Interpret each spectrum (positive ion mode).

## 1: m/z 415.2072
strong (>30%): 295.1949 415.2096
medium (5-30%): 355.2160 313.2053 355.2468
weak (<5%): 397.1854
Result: Ion formula probably C22H32NaO6+. This ion alone may not settle the call. Some main peaks are unassigned, so the spectrum may be mixed. Elutes at 2.2 min.

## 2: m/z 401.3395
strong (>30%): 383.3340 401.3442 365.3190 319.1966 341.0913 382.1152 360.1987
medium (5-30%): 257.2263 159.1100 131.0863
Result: The ion is C27H45O2+. Elutes at 2.1 min.

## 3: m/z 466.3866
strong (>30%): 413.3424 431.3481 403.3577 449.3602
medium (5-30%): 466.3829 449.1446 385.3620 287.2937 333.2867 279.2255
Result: Ion formula probably C28H52NO4+. This ion alone may not settle the call. Elutes at 2.1 min.

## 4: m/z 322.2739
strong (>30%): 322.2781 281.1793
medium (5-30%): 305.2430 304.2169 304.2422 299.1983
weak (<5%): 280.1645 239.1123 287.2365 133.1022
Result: Small ions: 133.1022 C10H13+. Elutes at 1.8 min.

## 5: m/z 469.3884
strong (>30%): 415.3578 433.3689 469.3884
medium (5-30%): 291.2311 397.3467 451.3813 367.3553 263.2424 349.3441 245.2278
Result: Likely formula C28H52O5 ([M+H]+, ion C28H53O5+). Elutes at 1.6 min.
Peaks:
245.2278: C18H29+
397.3467: C28H45O+
415.3578: C28H47O2+
433.3689: C28H49O3+
451.3813: C28H51O4+
469.3884: C28H53O5+ (precursor)

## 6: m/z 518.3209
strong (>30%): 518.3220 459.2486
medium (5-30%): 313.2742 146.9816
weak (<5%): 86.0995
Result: A weak lead: LPC 16:0, C24H50NO7P, [M+Na]+. Elutes at 1.5 min.
Peaks:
146.9816: C2H5NaO4P+
313.2742: C19H37O3+
459.2486: C21H41NaO7P+
518.3220: C24H50NNaO7P+ (precursor)

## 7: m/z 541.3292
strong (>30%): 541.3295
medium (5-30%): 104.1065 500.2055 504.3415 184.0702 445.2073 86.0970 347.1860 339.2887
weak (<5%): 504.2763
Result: Small ions: 104.1065 C5H14NO+, 86.0970 C5H12N+. Commonly read as 104.1065 (choline), 86.0970 (leucine or isoleucine immonium), though other structures fit. Elutes at 1.8 min.

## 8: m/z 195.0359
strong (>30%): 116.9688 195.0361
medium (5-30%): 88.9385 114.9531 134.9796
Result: Likely inorganic or metal-containing ion. Elutes at 2.3 min.

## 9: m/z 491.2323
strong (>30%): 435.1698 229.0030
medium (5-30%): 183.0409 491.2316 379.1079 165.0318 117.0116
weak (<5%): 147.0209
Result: Ion formula probably C23H41O7P2+. Likely class: Benzene and substituted derivatives. Elutes at 1.8 min.
Peaks:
165.0318: C5H10O4P+
229.0030: C5H11O6P2+
379.1079: C15H25O7P2+
435.1698: C19H33O7P2+
491.2316: C23H41O7P2+ (precursor)

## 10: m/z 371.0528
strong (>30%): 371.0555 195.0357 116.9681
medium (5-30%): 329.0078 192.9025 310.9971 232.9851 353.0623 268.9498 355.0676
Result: Likely metal adduct ion. Elutes at 2.2 min.

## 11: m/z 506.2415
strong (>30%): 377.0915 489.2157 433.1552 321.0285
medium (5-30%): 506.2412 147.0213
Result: Likely formula C23H38O7P2 ([M+NH4]+, ion C23H42NO7P2+). Elutes at 2.1 min.
Peaks:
147.0213: C5H8O3P+
321.0285: C11H15O7P2+
377.0915: C15H23O7P2+
433.1552: C19H31O7P2+
489.2157: C23H39O7P2+
506.2412: C23H42NO7P2+ (precursor)
Candidates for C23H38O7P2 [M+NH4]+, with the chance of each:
CC(C)(C)c1cc(C(C)(C)C)c(OP2OCC3(CO2)COP(=O)(O)OC3)c(C(C)(C)C)c1 (in silico) (18%)
something else (82%)

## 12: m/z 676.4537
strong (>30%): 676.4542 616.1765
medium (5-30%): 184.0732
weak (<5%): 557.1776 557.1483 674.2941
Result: Ion formula probably C35H67NO9P+. This ion alone may not settle the call. Elutes at 2.3 min.

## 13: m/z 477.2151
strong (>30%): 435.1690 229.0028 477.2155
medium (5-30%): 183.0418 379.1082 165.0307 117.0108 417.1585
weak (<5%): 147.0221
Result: Ion formula probably C22H39O7P2+. Likely class: Benzene and substituted derivatives. Elutes at 1.8 min.
Peaks:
165.0307: C5H10O4P+
229.0028: C5H11O6P2+
379.1082: C15H25O7P2+
417.1585: C19H31O6P2+
435.1690: C19H33O7P2+
477.2155: C22H39O7P2+ (precursor)

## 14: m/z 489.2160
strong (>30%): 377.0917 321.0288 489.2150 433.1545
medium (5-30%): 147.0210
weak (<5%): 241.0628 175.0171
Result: Ion formula probably C23H39O7P2+. This ion alone may not settle the call. Elutes at 2.1 min.
Peaks:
147.0210: C5H8O3P+
321.0288: C11H15O7P2+
377.0917: C15H23O7P2+
433.1545: C19H31O7P2+
489.2150: C23H39O7P2+ (precursor)

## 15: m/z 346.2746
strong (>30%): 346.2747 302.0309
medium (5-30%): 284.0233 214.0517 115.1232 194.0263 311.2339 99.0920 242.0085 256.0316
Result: Small ions: 115.1232 C6H15N2+, 99.0920 C5H11N2+. Elutes at 1.6 min.

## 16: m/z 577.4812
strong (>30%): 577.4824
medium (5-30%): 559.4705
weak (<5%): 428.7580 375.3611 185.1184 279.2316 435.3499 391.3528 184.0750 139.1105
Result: Ion formula probably C36H65O5+. Elutes at 2.2 min.
Peaks:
185.1184: C10H17O3+
279.2316: C18H31O2+
375.3611: C26H47O+
435.3499: C27H47O4+
559.4705: C36H63O4+
577.4824: C36H65O5+ (precursor)

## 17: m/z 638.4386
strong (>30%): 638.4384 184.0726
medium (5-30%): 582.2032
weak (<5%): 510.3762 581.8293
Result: Ion formula probably C32H65NO9P+. A better scan would help confirm this. Elutes at 1.9 min.
Peaks:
184.0726: C9H12O4+•
638.4384: C32H65NO9P+ (precursor)

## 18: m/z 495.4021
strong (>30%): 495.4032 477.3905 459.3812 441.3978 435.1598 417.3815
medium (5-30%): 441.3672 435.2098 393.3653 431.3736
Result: Ion formula probably C30H55O5+. A better scan would help confirm this. Elutes at 2.0 min.

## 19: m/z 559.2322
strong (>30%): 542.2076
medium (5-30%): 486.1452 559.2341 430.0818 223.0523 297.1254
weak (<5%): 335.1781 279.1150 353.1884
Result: Neutral losses: NH3 to 542.2076. Elutes at 1.4 min.

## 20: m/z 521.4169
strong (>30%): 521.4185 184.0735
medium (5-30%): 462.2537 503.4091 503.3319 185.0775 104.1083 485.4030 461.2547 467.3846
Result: Neutral losses: H2O to 503.4091. Elutes at 1.6 min.

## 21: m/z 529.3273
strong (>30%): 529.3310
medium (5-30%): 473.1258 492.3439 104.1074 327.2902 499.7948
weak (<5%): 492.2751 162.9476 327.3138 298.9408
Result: Small ions: 104.1074 C5H14NO+. Commonly read as 104.1074 (choline), though other structures fit. Elutes at 2.0 min.

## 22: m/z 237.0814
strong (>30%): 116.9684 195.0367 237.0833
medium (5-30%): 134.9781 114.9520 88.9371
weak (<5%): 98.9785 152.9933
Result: Reads as calcium adduct ion (CaC8H21O3S+). Elutes at 2.2 min.

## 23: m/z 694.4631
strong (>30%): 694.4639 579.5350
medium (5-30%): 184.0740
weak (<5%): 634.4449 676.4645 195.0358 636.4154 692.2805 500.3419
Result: Ion formula probably C35H69NO10P+. Elutes at 2.2 min.

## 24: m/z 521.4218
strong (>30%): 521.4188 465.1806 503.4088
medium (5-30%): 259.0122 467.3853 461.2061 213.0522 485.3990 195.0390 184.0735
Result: Ion formula probably C32H57O5+. A better scan would help confirm this. Elutes at 2.1 min.

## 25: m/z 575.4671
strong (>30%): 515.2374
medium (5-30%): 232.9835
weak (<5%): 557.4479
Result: Ion formula probably C36H63O5+. A better scan would help confirm this. Some main peaks are unassigned, so the spectrum may be mixed. Elutes at 2.5 min.

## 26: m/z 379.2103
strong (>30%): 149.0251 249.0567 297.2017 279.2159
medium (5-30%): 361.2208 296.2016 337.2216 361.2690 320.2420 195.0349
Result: The ion is C21H31O6+. A better scan would help confirm this. Some main peaks are unassigned, so the spectrum may be mixed. Elutes at 2.3 min.

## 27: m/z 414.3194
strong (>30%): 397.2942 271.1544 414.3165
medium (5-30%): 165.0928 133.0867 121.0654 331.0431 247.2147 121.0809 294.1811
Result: [M+NH4]+ of C23H40O5; a weak lead is CCCCCCC(C)(C)c1ccc(OCCOCCOCCOCCO)cc1 or something close to it. A better scan would help confirm this. Elutes at 1.6 min.
Peaks:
121.0654: C8H9O+
271.1544: C14H23O5+
397.2942: C23H41O5+
Candidates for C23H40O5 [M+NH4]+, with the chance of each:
CCCCCCC(C)(C)c1ccc(OCCOCCOCCOCCO)cc1 (35%)
nonoxynol 4, CCCCCCCCCc1ccc(OCCOCCOCCOCCO)cc1 (11%)
CCCCCC(C)(CC)c1ccc(OCCOCCOCCOCCO)cc1 (3%)
something else (51%)

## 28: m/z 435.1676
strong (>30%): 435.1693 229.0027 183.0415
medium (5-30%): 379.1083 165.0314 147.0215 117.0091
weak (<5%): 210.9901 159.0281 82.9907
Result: Likely formula C19H32O7P2 ([M+H]+, ion C19H33O7P2+). Elutes at 1.8 min.
Peaks:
147.0215: C5H8O3P+
165.0314: C5H10O4P+
229.0027: C5H11O6P2+
379.1083: C15H25O7P2+
435.1693: C19H33O7P2+ (precursor)
Candidates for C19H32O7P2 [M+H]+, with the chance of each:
CC(C)(C)c1ccc(OP2OCC(CO)(COP(O)O)CO2)c(C(C)(C)C)c1 (in silico) (18%)
something else (82%)

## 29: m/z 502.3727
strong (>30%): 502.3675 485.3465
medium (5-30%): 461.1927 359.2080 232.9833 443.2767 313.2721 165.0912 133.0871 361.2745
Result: Neutral losses: NH3 to 485.3465. Small ions: 133.0871 C6H13O3+. Elutes at 1.5 min.

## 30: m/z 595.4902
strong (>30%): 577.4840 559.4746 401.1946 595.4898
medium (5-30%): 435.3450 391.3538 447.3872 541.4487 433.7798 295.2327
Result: Likely formula C36H66O6 ([M+H]+, ion C36H67O6+). A better scan would help confirm this. Elutes at 2.4 min.
Peaks:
541.4487: C32H61O6+
559.4746: C36H63O4+
577.4840: C36H65O5+
595.4898: C36H67O6+ (precursor)
Candidates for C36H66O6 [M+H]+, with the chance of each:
CCCCCCC(O)CC=CCCCCCCC(C(=O)O)C(=CCC(O)CCCCCC)CCCCCCCC(=O)O (4%)
CCCCCCC(O)CC=CCCCCCCC(C(=O)O)C(=CCCCCCCCCO)CCCCCCCC(=O)O (3%)
something else (93%)

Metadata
Species: Homo sapiens
Study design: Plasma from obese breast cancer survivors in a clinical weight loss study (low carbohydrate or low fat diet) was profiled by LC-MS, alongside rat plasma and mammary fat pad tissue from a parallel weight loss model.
Method: QTOF positive mode
Material: plasma
Data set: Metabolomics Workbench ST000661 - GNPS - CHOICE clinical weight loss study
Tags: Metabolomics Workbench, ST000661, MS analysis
